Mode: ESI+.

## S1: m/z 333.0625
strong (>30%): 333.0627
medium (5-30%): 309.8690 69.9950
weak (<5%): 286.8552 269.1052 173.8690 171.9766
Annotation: Likely inorganic or metal-containing ion. This scan alone may not settle the call. Observed at 318 s.

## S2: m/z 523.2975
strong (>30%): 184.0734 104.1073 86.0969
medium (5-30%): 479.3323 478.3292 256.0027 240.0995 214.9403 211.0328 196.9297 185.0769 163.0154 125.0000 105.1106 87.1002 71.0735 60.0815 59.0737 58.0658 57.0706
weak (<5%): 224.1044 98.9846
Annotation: Small ions: 104.1073 C5H14NO+, 86.0969 C5H12N+, 58.0658 C3H8N+. Observed at 394 s.

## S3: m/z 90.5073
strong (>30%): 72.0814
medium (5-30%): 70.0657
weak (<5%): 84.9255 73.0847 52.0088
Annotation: Unassigned. Observed at 405 s.

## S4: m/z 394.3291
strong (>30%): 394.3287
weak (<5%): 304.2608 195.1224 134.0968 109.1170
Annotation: Ion formula C22H45NNaO3+; adduct and structure open. Likely class: Fatty Acyls. Another ion of the same compound would help confirm this. Observed at 417 s.

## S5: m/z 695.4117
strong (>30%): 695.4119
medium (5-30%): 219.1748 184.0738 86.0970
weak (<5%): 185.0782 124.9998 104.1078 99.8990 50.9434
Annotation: Small ions: 104.1078 C5H14NO+, 86.0970 C5H12N+. Observed at 486 s.

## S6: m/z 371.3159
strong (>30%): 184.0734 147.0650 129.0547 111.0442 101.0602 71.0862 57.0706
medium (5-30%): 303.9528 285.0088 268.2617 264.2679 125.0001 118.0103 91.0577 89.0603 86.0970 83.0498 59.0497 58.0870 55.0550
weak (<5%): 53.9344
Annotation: Small ions: 101.0602 C5H9O2+, 71.0862 C5H11+, 57.0706 C4H9+. Observed at 555 s.

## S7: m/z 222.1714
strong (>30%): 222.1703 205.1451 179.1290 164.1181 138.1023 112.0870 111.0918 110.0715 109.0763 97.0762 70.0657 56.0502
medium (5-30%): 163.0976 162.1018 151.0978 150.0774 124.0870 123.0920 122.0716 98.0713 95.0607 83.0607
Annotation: Mass differences fit NH3 to 205.1451, C3H9N to 163.0976. Small ions: 112.0870 C5H10N3+, 111.0918 C6H11N2+, 110.0715 C5H8N3+. Formula candidates: C11H20N5+, score 0.85. If right, neutral C11H19N5, [M+H]+. Observed at 629 s.

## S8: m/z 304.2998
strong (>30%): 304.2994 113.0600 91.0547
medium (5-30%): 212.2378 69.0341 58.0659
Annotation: Ion formula C21H38N+; adduct and structure open. Observed at 648 s.

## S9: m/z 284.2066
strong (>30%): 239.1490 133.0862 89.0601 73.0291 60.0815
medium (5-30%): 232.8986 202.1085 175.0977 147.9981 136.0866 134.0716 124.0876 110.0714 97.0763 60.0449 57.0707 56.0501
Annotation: Mass differences fit C2H7N to 239.1490. Best ion formula, uncertain: C12H30NO6+. This spectrum alone may not be enough to confirm it. Observed at 678 s.

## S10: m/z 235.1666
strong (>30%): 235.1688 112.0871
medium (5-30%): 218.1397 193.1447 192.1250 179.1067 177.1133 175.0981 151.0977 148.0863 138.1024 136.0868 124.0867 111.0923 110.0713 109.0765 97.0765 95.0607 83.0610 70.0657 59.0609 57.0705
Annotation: Mass differences fit NH3 to 218.1397. Formula candidates: C11H19N6+, score 0.73. Assuming C11H19N6+: fragments: 151.0977 C7H11N4+, 138.1024 C7H12N3+, 136.0868 C7H10N3+, 124.0867 C6H10N3+, 112.0871 C5H10N3+, 57.0705 C4H9+. Observed at 708 s.

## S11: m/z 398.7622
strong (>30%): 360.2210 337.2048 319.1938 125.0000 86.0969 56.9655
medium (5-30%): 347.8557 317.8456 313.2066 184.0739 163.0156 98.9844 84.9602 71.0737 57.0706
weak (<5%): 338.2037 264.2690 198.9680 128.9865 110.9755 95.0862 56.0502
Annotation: Small ions: 86.0969 C5H12N+, 57.0706 C4H9+. Observed at 735 s.

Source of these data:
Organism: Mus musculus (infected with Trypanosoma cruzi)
Acquired on: Q Exactive
Study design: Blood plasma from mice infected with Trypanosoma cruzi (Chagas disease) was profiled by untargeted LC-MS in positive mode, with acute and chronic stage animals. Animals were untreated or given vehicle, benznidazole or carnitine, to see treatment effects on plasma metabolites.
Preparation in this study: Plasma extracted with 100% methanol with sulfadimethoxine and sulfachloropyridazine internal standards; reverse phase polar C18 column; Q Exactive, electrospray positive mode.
Material: blood plasma
Method: polar C18, positive mode, Q Exactive
Latitude and longitude as deposited: 35.19 N, 97.44 W
Extract: methanol (100%)
Health: acute Chagas disease
Treatment: carnitine
Study: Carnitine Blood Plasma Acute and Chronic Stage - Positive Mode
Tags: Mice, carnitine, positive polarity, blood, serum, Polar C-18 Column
